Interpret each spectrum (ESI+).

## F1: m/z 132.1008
58.064 | 999 = C3H8N+ (C3H6O2 lost)
60.077 | 14
62.017 | 113
65.037 | 38
68.977 | 86
77.039 | 122
89.039 | 18
ID: C6H14NO2+; most likely C6H13NO2 as [M+H]+. No structure assigned. Eluted at 265 s.

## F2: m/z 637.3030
57.071 | 344 = C4H9+
83.050 | 385 = C5H7O+
121.092 | 96
147.118 | 279
163.013 | 96 = C5H8O4P+
239.046 | 285
337.026 | 999
393.085 | 641 = C15H23O8P2+
394.093 | 252
469.118 | 335 = C21H27O8P2+
525.181 | 585 = C25H35O8P2+
526.177 | 165
581.239 | 679 = C29H43O8P2+ (C4H8 lost)
582.240 | 261
ID: Ion formula probably C33H51O8P2+. Eluted at 281 s.
Structure candidates for C33H50O8P2 [M+H]+, most likely first: CC(C)(C)c1ccc(OP2(=O)OCC3(CO2)COP(=O)(Oc2ccc(C(C)(C)C)cc2C(C)(C)C)OC3)c(C(C)(C)C)c1 0.47 | something else 0.53

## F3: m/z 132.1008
51.021 | 133 = C4H3+ (C2H11NO2 lost)
53.039 | 43 = C4H5+ (C2H9NO2 lost)
57.056 | 70
58.064 | 999 = C3H8N+ (C3H6O2 lost)
59.070 | 105
59.086 | 16
62.928 | 66
63.020 | 15
64.926 | 99
65.037 | 85 = C5H5+ (CH9NO2 lost)
66.044 | 78
75.029 | 45
77.036 | 225
ID: C6H14NO2+; most likely C6H13NO2 as [M+H]+. No structure assigned. Eluted at 245 s.
Structure candidates, most likely first: Alanine betaine, CC(C(=O)[O-])[N+](C)(C)C as [M+H]+ 0.32 | (2-methoxy-2-oxoethyl)-trimethylazanium, COC(=O)C[N+](C)(C)C as [M]+ 0.07 | Beta-alanine betaine, C[N+](C)(C)CCC(=O)[O-] as [M+H]+ 0.04 | (3-hydroxy-2-oxopropyl)-trimethylazanium, C[N+](C)(C)CC(=O)CO as [M]+ 0.04 | something else 0.53

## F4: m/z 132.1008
56.054 | 34
58.066 | 999 = C3H8N+ (C3H6O2 lost)
59.069 | 186
59.999 | 63
60.077 | 62
64.927 | 59
72.939 | 18
73.030 | 174 = C3H5O2+ (C3H9N lost)
77.039 | 103
90.044 | 49
ID: C6H14NO2+; most likely C6H13NO2 as [M+H]+. No structure assigned. Eluted at 252 s.

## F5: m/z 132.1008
51.023 | 125 = C4H3+ (C2H11NO2 lost)
58.066 | 999 = C3H8N+ (C3H6O2 lost)
59.071 | 159
62.927 | 29
77.040 | 139
79.055 | 28
107.046 | 33
ID: C6H14NO2+; most likely C6H13NO2 as [M+H]+. No structure assigned. Eluted at 272 s.
Structure candidates, most likely first: Alanine betaine, CC(C(=O)[O-])[N+](C)(C)C as [M+H]+ 0.33 | (2-methoxy-2-oxoethyl)-trimethylazanium, COC(=O)C[N+](C)(C)C as [M]+ 0.07 | Beta-alanine betaine, C[N+](C)(C)CCC(=O)[O-] as [M+H]+ 0.04 | (3-hydroxy-2-oxopropyl)-trimethylazanium, C[N+](C)(C)CC(=O)CO as [M]+ 0.04 | something else 0.52

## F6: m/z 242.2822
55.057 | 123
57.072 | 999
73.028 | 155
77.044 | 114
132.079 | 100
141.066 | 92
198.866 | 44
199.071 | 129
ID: Ion formula probably C16H36N+. Much of the strong signal is not assigned to this ion. Eluted at 249 s.

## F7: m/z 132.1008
51.023 | 128 = C4H3+ (C2H11NO2 lost)
53.011 | 79
58.028 | 73 = C2H4NO+ (C4H10O lost)
58.065 | 999 = C3H8N+ (C3H6O2 lost)
59.063 | 40
59.071 | 40
63.927 | 114
71.072 | 24
77.040 | 150
78.044 | 62
90.949 | 31
104.064 | 87
ID: C6H14NO2+; most likely C6H13NO2 as [M+H]+. No structure assigned. Eluted at 274 s.

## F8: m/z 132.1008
51.021 | 65
58.064 | 999 = C3H8N+ (C3H6O2 lost)
59.069 | 242
60.078 | 142
62.928 | 13
65.038 | 59 = C5H5+ (CH9NO2 lost)
77.037 | 146
88.935 | 36
100.940 | 34
ID: Composition C6H14NO2+; not identified further. A better scan would help confirm this. Eluted at 267 s.
Structure candidates, most likely first: Alanine betaine, CC(C(=O)[O-])[N+](C)(C)C as [M+H]+ 0.30 | (2-methoxy-2-oxoethyl)-trimethylazanium, COC(=O)C[N+](C)(C)C as [M]+ 0.06 | Beta-alanine betaine, C[N+](C)(C)CCC(=O)[O-] as [M+H]+ 0.04 | (3-hydroxy-2-oxopropyl)-trimethylazanium, C[N+](C)(C)CC(=O)CO as [M]+ 0.03 | something else 0.57

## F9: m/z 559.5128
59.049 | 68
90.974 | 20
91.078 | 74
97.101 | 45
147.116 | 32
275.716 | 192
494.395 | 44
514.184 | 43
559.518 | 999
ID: Small ions: 97.101 C7H13+, 59.049 C3H7O+. Formula: undetermined. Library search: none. Eluted at 271 s.

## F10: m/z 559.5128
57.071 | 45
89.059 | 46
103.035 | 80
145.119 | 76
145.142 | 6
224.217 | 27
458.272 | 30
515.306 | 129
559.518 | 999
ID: Small ions: 89.059 C4H9O2+, 57.071 C4H9+. Formula: undetermined. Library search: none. Eluted at 273 s.

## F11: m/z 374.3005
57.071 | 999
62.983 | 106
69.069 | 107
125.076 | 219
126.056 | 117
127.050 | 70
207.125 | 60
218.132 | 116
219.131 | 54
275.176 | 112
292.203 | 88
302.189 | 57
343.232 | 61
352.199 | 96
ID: Small ions: 69.069 C5H9+, 57.071 C4H9+. Formula: undetermined. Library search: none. Eluted at 279 s.

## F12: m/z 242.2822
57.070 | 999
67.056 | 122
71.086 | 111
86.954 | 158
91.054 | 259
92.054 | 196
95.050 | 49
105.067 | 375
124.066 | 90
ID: Composition C16H36N+; not identified further. Eluted at 268 s.

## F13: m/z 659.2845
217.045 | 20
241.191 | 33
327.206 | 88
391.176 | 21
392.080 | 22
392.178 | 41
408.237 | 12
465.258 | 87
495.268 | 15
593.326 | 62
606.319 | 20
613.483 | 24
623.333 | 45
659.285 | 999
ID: Ion formula probably C33H50NaO8P2+. Another ion of the same compound would help confirm this. Eluted at 282 s.

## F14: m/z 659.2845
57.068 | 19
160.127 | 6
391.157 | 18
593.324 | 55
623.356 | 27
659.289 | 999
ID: Ion formula probably C33H50NaO8P2+. Another ion of the same compound would help confirm this. Eluted at 281 s.

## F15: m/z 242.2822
51.941 | 120
57.070 | 999 = C4H9+
58.073 | 143
61.010 | 74
71.083 | 34
97.062 | 54
97.074 | 78
108.047 | 60
119.091 | 68
167.068 | 64
ID: Composition C16H36N+; not identified further. Class: Organonitrogen compounds. A better scan would help confirm this. Eluted at 243 s.

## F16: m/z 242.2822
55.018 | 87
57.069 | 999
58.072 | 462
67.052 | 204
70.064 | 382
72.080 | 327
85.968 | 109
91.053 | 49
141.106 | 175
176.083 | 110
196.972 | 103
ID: Composition C16H36N+; not identified further. Eluted at 267 s.

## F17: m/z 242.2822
54.032 | 88
55.056 | 138
57.069 | 999 = C4H9+
58.072 | 82
62.925 | 69
67.051 | 168
71.086 | 345 = C5H11+
84.043 | 45
95.048 | 151
172.084 | 43
199.073 | 130
ID: Ion formula probably C16H36N+. Class: Organonitrogen compounds. A better scan would help confirm this. Eluted at 268 s.

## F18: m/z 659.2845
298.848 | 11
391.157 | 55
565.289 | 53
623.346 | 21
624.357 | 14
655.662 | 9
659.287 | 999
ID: Ion formula probably C33H50NaO8P2+. Another ion of the same compound would help confirm this. Eluted at 281 s.

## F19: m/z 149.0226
51.023 | 39
53.001 | 179 = C3HO+ (C5H4O2 lost)
62.927 | 25
65.039 | 999 = C5H5+ (C3O3 lost)
66.039 | 105
75.025 | 45
80.048 | 95
91.054 | 144
93.059 | 245
ID: Composition C8H5O3+; not identified further. A better scan would help confirm this. Eluted at 240 s.

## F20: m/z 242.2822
57.069 | 999 = C4H9+
57.933 | 124
58.071 | 144
71.082 | 85
92.062 | 105
108.057 | 49
108.089 | 157
133.057 | 62
ID: Composition C16H36N+; not identified further. Class: Organonitrogen compounds. A better scan would help confirm this. Eluted at 244 s.

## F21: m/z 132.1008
57.055 | 113
58.064 | 999 = C3H8N+ (C3H6O2 lost)
59.071 | 134
73.026 | 49
79.052 | 53 = C6H7+ (2 H2O + NH3 lost)
89.039 | 128
91.054 | 35
98.056 | 85
ID: Composition C6H14NO2+; not identified further. A better scan would help confirm this. Eluted at 276 s.
Structure candidates, most likely first: (2-hydroxy-3-oxopropyl)-trimethylazanium, C[N+](C)(C)CC(O)C=O as [M]+ 0.04 | acetyloxymethyl(trimethyl)azanium, CC(=O)OC[N+](C)(C)C as [M]+ 0.04 | Beta-alanine betaine, C[N+](C)(C)CCC(=O)[O-] as [M]+ 0.04 | something else 0.88

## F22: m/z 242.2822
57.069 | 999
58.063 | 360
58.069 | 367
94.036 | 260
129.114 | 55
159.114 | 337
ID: Composition C16H36N+; not identified further. A better scan would help confirm this. Much of the strong signal is not assigned to this ion. Eluted at 245 s.

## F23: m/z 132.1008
50.016 | 140
58.066 | 999 = C3H8N+ (C3H6O2 lost)
59.074 | 130
60.079 | 32
73.030 | 148
74.971 | 49
77.036 | 95
89.037 | 69
92.047 | 56
ID: C6H14NO2+; most likely C6H13NO2 as [M+H]+. No structure assigned. Eluted at 263 s.
Structure candidates, most likely first: Alanine betaine, CC(C(=O)[O-])[N+](C)(C)C as [M+H]+ 0.32 | (2-methoxy-2-oxoethyl)-trimethylazanium, COC(=O)C[N+](C)(C)C as [M]+ 0.07 | Beta-alanine betaine, C[N+](C)(C)CCC(=O)[O-] as [M+H]+ 0.04 | (3-hydroxy-2-oxopropyl)-trimethylazanium, C[N+](C)(C)CC(=O)CO as [M]+ 0.04 | something else 0.53

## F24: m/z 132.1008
51.023 | 86 = C4H3+ (C2H11NO2 lost)
56.048 | 68 = C3H6N+ (C3H8O2 lost)
58.064 | 999 = C3H8N+ (C3H6O2 lost)
59.071 | 166
60.079 | 145 = C3H10N+ (C3H4O2 lost)
89.037 | 71
92.046 | 73
ID: [M+H]+ of C6H13NO2; a weak lead is Beta-alanine betaine, C[N+](C)(C)CCC(=O)[O-] or something close to it. Class: Organonitrogen compounds. Eluted at 266 s.
Structure candidates for C6H13NO2 [M+H]+, most likely first: Beta-alanine betaine, C[N+](C)(C)CCC(=O)[O-] 0.53 | something else 0.47

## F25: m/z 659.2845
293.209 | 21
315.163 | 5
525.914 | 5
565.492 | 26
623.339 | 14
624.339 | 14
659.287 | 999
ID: Ion formula probably C33H50NaO8P2+. Another ion of the same compound would help confirm this. Eluted at 280 s.

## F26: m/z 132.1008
58.067 | 999 = C3H8N+ (C3H6O2 lost)
59.074 | 90
60.082 | 183 = C3H10N+ (C3H4O2 lost)
62.928 | 47
63.022 | 259 = C5H3+ (CH11NO2 lost)
65.042 | 108
73.027 | 93 = C3H5O2+ (C3H9N lost)
77.036 | 125
89.042 | 214
91.058 | 76
102.953 | 52
ID: [M+H]+ of C6H13NO2; a weak lead is Beta-alanine betaine, C[N+](C)(C)CCC(=O)[O-] or something close to it. Class: Organonitrogen compounds. Eluted at 251 s.
Structure candidates for C6H13NO2 [M+H]+, most likely first: Beta-alanine betaine, C[N+](C)(C)CCC(=O)[O-] 0.51 | something else 0.49

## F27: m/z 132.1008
51.021 | 54
52.999 | 42
53.938 | 37
56.048 | 23
58.065 | 999 = C3H8N+ (C3H6O2 lost)
59.068 | 174
62.929 | 31
66.043 | 57
73.026 | 18
76.016 | 71
77.037 | 106
90.044 | 39
ID: Composition C6H14NO2+; not identified further. A better scan would help confirm this. Eluted at 238 s.
Structure candidates, most likely first: Alanine betaine, CC(C(=O)[O-])[N+](C)(C)C as [M+H]+ 0.26 | (2-methoxy-2-oxoethyl)-trimethylazanium, COC(=O)C[N+](C)(C)C as [M]+ 0.05 | Beta-alanine betaine, C[N+](C)(C)CCC(=O)[O-] as [M+H]+ 0.04 | (3-hydroxy-2-oxopropyl)-trimethylazanium, C[N+](C)(C)CC(=O)CO as [M]+ 0.03 | something else 0.62

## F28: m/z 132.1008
51.023 | 78 = C4H3+ (C2H11NO2 lost)
52.030 | 37
56.052 | 36
58.066 | 999 = C3H8N+ (C3H6O2 lost)
59.069 | 241
60.080 | 67 = C3H10N+ (C3H4O2 lost)
64.929 | 40
65.037 | 56 = C5H5+ (CH9NO2 lost)
74.921 | 37
77.040 | 128
89.040 | 20
ID: C6H14NO2+; most likely C6H13NO2 as [M+H]+. No structure assigned. Eluted at 261 s.

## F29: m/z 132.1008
51.023 | 142 = C4H3+ (C2H11NO2 lost)
51.938 | 102
56.048 | 108 = C3H6N+ (C3H8O2 lost)
58.066 | 999 = C3H8N+ (C3H6O2 lost)
59.070 | 290
61.082 | 28
62.013 | 63
66.946 | 16
73.028 | 40 = C3H5O2+ (C3H9N lost)
77.040 | 21
90.043 | 21
90.899 | 57
ID: Composition C6H14NO2+; not identified further. A better scan would help confirm this. Eluted at 273 s.
Structure candidates, most likely first: Alanine betaine, CC(C(=O)[O-])[N+](C)(C)C as [M+H]+ 0.30 | (2-methoxy-2-oxoethyl)-trimethylazanium, COC(=O)C[N+](C)(C)C as [M]+ 0.06 | Beta-alanine betaine, C[N+](C)(C)CCC(=O)[O-] as [M+H]+ 0.04 | (3-hydroxy-2-oxopropyl)-trimethylazanium, C[N+](C)(C)CC(=O)CO as [M]+ 0.03 | something else 0.57

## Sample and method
Organisms in the study include: Scopulariopsis sp, Beauveria sp.
MS platform: 6545 Quadrupole Time-of-Flight
Extract: ethyl acetate
Strain: CMB-F281
Material: fungal culture extract
Data set: FISH LIBRARY Lipodepsipeptides
